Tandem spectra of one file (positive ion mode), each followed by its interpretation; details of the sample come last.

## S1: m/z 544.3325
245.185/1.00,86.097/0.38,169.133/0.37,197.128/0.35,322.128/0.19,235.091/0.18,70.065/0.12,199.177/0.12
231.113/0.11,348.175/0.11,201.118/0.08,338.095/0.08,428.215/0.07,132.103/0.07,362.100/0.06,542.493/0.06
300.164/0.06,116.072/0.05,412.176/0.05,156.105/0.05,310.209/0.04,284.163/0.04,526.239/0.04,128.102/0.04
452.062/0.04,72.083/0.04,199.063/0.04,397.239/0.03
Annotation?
Fragments with one fitting formula: 132.103 C6H14NO2+, 116.072 C5H10NO2+, 86.097 C5H12N+, 70.065 C4H8N+. RT = 4.5 min

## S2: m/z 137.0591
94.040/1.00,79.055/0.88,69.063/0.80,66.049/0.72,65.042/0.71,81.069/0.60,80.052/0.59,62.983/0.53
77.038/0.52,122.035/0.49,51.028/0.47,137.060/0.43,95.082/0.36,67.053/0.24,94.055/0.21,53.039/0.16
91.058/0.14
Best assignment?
Tentative composition C8H9O2+. The call may need more than this one scan. RT = 4.5 min

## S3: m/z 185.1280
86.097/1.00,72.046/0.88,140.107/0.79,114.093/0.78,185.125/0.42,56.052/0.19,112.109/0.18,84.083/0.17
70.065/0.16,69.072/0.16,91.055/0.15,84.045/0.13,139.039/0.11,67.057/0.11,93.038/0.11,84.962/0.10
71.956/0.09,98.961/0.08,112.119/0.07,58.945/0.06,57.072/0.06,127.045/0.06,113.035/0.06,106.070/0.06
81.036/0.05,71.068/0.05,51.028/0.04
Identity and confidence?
Composition C9H17N2O2+; not identified further. This ion alone may not settle the call. RT = 4.5 min

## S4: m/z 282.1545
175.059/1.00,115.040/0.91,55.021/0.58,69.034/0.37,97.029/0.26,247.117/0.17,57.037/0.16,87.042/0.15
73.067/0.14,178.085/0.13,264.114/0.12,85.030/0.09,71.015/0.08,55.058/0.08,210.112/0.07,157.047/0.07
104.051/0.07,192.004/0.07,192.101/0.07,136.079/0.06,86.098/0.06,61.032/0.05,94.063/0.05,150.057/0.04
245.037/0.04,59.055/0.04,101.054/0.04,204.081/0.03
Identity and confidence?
C11H24NO7+; most likely C11H20O7 as [M+NH4]+. No structure assigned. RT = 4.5 min

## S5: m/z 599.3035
197.130/1.00 "C10H17N2O2+",225.124/0.69 "C11H17N2O3+",300.154/0.58,116.072/0.16 "C5H10NO2+",86.099/0.13,286.177/0.13 "C13H24N3O4+",336.148/0.10,189.132/0.08
300.186/0.07,226.113/0.06,285.143/0.06,599.302/0.05 "precursor",300.200/0.05,500.259/0.04 "C23H38N3O9+",171.113/0.04,337.154/0.04
185.137/0.04,286.132/0.03,286.158/0.03,154.078/0.03,581.230/0.03
What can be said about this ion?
Tentative composition C26H43N6O10+. This ion alone may not settle the call. RT = 4.5 min

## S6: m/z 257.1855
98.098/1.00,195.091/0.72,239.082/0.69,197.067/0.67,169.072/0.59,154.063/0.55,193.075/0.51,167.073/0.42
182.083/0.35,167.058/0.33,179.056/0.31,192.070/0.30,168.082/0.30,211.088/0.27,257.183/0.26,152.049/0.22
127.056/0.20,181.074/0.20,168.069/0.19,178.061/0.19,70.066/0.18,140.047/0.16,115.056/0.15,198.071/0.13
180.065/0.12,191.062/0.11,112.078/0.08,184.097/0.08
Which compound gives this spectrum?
Fragments with one fitting formula: 98.098 C6H12N+, 70.066 C4H8N+. RT = 4.5 min

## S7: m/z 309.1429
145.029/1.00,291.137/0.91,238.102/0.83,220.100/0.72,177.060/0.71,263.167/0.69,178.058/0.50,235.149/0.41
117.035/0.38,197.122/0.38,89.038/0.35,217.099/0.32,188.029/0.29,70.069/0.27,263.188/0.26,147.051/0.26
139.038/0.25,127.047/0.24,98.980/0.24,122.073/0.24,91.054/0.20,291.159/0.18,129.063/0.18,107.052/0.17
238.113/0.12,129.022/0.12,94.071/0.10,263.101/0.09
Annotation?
Fragments with one fitting formula: 91.054 C7H7+, 89.038 C7H5+. RT = 4.5 min

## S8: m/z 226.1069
112.039/1.00 "C5H6NO2+",182.058/0.45 "C9H10O4+•",154.064/0.31 "C8H10O3+•",196.075/0.23,170.058/0.19 "C8H10O4+•",198.090/0.14 "C10H14O4+•",183.065/0.13 "C9H11O4+",194.060/0.13
197.081/0.08,167.073/0.08,168.078/0.07,115.051/0.07,198.050/0.06,142.064/0.06 "C10H8N+",140.049/0.06,73.064/0.05 "C4H9O+"
141.056/0.05 "C7H9O3+",169.088/0.04,55.056/0.04,69.069/0.04,77.039/0.04,152.043/0.04,155.071/0.03,94.029/0.03
171.046/0.03,181.085/0.03,56.053/0.03
Which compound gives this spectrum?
C11H16NO4+; most likely C11H15NO4 as [M+H]+. No structure assigned. RT = 4.5 min

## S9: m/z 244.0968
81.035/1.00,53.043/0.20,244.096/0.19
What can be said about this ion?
Tentative composition C14H14NO3+. This ion alone may not settle the call. Some main peaks are unassigned, so the spectrum may be mixed. RT = 4.5 min

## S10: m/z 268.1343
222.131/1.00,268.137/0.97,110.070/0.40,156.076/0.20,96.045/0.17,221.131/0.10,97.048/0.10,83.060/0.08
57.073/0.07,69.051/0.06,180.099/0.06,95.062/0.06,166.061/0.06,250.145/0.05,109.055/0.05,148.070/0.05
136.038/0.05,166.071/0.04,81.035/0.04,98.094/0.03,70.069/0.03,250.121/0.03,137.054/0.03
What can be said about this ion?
Mass differences fit CH2O2 to 222.131. RT = 4.5 min

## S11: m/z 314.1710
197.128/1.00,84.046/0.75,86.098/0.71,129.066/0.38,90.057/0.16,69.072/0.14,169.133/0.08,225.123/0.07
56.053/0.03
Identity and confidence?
Tentative composition C14H24N3O5+. This ion alone may not settle the call. RT = 4.5 min

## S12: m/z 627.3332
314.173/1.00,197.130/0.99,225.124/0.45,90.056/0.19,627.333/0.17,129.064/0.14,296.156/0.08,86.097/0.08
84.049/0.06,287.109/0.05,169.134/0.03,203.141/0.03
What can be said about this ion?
Possibly a dimer of the ion at 314.173. Fragments with one fitting formula: 90.056 C3H8NO2+, 86.097 C5H12N+. RT = 4.5 min

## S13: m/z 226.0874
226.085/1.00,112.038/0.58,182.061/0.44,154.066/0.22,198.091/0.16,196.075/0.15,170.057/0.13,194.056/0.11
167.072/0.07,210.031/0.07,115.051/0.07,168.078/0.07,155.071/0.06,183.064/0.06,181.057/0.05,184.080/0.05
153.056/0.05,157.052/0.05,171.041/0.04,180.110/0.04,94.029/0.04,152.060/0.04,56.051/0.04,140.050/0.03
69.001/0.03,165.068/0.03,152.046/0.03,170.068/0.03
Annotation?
C14H12NO2+; most likely C14H11NO2 as [M+H]+. No structure assigned. RT = 4.6 min

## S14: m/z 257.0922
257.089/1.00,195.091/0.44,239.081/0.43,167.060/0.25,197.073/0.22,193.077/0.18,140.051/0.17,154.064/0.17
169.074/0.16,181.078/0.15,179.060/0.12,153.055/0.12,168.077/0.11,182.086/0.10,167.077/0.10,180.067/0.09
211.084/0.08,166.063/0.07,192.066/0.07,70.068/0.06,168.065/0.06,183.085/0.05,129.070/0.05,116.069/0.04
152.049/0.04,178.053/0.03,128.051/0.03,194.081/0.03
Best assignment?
Mass differences fit C2H4O2 to 197.073, CH2O2 + H2O to 193.077. Fragments with one fitting formula: 129.070 C10H9+, 128.051 C9H6N+. RT = 4.6 min

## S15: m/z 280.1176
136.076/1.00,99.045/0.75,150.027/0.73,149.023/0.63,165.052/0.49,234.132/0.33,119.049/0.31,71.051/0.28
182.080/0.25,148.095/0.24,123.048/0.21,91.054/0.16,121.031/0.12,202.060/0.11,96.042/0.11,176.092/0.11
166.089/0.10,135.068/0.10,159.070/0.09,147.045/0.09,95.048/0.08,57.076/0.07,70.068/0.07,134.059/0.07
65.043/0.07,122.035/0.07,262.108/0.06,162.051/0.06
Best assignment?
Fragments with one fitting formula: 99.045 C5H7O2+, 91.054 C7H7+. RT = 4.6 min

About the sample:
Source given for the study: vinegar
MS platform: Agilent 5977B,  TripleTOF5600
Material: commercial vinegar
Study: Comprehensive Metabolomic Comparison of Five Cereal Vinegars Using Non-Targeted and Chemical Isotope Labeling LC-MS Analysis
Tags: GC-MS, LC-MS
MassIVE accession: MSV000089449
